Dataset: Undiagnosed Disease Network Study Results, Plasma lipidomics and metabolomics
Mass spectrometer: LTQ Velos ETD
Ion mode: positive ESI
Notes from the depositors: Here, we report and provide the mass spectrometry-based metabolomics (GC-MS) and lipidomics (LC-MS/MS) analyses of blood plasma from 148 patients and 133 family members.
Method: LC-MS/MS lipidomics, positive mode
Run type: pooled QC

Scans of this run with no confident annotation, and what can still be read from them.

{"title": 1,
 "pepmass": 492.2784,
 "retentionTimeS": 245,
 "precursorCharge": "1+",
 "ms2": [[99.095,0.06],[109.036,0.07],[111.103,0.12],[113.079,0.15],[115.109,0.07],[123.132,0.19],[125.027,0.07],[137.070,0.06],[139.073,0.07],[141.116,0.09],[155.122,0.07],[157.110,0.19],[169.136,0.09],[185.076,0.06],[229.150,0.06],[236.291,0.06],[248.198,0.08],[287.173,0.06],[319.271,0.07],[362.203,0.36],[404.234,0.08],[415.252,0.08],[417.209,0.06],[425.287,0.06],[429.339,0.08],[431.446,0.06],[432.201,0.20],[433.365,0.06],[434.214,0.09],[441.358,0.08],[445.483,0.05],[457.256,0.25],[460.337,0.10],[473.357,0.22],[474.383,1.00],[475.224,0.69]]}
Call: The ion is C23H42NO10+. A better scan would help confirm this.

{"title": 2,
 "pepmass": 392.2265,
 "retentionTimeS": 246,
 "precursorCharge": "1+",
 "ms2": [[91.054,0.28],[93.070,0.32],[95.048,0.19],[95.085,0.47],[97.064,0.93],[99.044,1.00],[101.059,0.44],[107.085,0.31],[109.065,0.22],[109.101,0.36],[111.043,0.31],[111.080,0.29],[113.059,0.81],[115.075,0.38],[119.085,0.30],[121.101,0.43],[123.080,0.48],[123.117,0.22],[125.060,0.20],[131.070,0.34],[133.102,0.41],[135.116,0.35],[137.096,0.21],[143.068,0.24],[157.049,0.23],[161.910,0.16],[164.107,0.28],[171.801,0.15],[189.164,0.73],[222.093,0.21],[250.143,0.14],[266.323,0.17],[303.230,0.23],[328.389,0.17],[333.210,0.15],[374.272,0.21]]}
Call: Ion formula probably C18H34NO8+. Estimated probability 0.78.

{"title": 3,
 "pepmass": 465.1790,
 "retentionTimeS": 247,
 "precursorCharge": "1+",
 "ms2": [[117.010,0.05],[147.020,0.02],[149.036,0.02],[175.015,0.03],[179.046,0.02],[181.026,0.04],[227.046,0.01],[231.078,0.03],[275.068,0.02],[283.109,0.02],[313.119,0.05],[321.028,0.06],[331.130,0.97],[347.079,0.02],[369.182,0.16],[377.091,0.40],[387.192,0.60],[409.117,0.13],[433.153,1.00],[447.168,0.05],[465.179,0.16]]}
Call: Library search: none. Tentative formulas, best first: C20H35O8P2+ 0.61. If right, neutral C20H34O8P2, [M+H]+. Neutral losses: CH4O to 433.153, C4H8 to 409.117.

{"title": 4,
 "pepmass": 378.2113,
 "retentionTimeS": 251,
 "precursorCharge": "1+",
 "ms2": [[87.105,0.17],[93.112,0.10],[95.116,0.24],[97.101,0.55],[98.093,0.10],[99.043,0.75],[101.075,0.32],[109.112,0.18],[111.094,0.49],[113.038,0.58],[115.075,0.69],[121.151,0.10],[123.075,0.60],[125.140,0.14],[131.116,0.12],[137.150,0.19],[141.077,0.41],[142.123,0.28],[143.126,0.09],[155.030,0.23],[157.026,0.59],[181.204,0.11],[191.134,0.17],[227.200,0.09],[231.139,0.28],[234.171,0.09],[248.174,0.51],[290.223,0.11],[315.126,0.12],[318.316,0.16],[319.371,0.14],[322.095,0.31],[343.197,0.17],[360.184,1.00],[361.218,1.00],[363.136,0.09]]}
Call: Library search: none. No formula scored well. Fragments with one fitting formula: 113.038 C9H5+, 97.101 C7H13+.

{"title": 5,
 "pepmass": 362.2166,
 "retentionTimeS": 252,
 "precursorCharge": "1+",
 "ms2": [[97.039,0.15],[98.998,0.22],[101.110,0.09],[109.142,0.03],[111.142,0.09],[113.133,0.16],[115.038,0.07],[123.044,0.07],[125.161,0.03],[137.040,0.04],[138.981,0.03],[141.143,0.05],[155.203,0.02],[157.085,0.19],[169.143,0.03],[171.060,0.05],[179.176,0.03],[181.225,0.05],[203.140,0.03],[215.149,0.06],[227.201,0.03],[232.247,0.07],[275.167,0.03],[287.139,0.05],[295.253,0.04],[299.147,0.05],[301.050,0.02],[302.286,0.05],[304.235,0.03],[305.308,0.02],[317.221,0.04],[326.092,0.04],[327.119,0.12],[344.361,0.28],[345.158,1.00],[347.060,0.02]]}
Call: The ion is C17H32NO7+. A better scan would help confirm this. Much of the strong signal is not assigned to this ion.

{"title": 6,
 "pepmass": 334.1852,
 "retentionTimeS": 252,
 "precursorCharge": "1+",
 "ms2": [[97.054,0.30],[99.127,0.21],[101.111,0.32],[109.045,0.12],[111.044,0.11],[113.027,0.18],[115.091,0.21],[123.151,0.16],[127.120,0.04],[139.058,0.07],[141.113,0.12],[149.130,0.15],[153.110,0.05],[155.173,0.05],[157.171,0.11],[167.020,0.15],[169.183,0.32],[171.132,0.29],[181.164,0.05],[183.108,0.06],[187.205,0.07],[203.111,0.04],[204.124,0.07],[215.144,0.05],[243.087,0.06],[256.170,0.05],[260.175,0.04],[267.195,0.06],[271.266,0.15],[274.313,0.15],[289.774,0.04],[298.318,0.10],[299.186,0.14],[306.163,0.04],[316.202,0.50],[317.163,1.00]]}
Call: The ion is C15H28NO7+. A better scan would help confirm this.

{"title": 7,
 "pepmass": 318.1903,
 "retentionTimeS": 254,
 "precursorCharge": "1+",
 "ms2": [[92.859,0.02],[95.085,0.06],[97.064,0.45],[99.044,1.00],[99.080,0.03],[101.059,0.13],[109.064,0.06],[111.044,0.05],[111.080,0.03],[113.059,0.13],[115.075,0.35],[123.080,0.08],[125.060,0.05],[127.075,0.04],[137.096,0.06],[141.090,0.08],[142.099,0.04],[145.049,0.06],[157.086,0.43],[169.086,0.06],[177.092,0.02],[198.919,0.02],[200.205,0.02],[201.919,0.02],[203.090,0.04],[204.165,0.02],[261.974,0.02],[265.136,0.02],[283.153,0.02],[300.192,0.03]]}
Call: C15H28NO6+; most likely C15H24O6 as [M+NH4]+. No structure assigned. Estimated probability 0.87.
Chance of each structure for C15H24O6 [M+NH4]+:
  CC=COC1C(C2COC(C)(C)O2)OC2OC(C)(C)OC21: 0.11
  other: 0.89

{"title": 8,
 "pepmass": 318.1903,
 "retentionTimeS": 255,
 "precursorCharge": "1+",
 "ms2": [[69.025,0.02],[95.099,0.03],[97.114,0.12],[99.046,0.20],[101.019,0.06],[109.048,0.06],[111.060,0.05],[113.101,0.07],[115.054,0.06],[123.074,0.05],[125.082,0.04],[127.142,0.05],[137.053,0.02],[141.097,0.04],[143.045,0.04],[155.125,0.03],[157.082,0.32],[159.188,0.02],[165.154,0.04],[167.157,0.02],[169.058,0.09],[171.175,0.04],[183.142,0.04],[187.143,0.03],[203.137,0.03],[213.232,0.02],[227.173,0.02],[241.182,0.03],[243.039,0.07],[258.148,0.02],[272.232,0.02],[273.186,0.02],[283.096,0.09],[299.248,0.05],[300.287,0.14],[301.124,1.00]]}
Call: The ion is C15H28NO6+. A better scan would help confirm this. Much of the strong signal is not assigned to this ion.

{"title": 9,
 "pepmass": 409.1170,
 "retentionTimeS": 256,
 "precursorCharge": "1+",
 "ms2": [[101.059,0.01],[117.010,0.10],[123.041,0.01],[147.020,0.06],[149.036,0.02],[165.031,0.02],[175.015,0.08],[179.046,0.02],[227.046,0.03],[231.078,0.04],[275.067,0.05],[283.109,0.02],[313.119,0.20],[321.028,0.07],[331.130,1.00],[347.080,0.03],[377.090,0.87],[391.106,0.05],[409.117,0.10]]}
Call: Reads as metal adduct ion. Estimated probability 0.80.

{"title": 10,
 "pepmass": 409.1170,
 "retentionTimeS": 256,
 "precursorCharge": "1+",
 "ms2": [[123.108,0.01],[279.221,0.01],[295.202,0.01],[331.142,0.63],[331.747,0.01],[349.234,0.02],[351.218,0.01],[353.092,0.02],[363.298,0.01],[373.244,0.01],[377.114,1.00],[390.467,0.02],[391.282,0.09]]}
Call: Reads as metal adduct ion. A better scan would help confirm this. Estimated probability 0.79.

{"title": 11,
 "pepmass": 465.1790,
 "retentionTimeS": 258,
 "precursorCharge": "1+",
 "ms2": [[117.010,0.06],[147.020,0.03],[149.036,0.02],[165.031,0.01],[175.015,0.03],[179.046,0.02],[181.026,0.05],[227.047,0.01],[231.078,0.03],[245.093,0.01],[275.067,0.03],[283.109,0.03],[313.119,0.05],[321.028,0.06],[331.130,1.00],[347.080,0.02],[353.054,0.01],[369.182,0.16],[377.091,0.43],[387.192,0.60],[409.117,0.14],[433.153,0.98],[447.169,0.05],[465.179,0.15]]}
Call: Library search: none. Tentative formulas, best first: C20H35O8P2+ 0.66. If right, neutral C20H34O8P2, [M+H]+. Neutral losses: CH4O to 433.153, C4H8 to 409.117.

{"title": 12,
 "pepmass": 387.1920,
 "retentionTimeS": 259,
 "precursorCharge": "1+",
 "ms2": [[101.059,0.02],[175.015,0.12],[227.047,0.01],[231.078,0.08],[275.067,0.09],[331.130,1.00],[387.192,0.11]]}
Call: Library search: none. Tentative formulas, best first: C19H32O6P+ 0.55; C24H28NaO3+ 0.09. If right, neutral C19H31O6P, [M+H]+. Neutral losses: C4H8 to 331.130.

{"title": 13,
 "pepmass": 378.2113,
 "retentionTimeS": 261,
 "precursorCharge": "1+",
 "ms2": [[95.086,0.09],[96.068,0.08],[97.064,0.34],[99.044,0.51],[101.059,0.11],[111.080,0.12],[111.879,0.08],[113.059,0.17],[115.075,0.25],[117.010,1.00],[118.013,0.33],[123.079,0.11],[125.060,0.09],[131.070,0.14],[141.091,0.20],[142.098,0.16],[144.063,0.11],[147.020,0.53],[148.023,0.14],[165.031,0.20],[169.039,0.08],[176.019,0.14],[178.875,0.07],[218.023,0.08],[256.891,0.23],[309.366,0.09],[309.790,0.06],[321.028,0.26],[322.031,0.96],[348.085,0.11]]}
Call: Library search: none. No formula scored well. Fragments with one fitting formula: 141.091 C8H13O2+, 131.070 C6H11O3+, 115.075 C6H11O2+, 113.059 C6H9O2+, 97.064 C6H9O+.

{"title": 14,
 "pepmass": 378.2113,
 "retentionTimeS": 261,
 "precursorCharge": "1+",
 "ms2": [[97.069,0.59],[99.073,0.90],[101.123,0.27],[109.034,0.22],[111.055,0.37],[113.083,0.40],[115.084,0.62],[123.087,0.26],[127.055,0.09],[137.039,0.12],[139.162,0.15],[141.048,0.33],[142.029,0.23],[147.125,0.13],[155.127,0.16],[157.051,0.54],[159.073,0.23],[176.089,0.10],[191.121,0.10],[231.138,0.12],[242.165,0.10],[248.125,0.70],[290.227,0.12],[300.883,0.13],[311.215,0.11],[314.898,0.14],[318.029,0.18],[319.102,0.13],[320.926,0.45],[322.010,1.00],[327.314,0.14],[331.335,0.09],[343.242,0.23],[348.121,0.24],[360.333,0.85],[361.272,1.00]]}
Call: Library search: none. No formula scored well. Fragments with one fitting formula: 111.055 C5H7N2O+.

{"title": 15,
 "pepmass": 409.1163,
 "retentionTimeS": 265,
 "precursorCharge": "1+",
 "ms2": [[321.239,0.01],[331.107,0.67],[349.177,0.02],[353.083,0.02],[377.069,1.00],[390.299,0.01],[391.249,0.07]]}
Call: Reads as metal adduct ion. A better scan would help confirm this. Estimated probability 0.79.
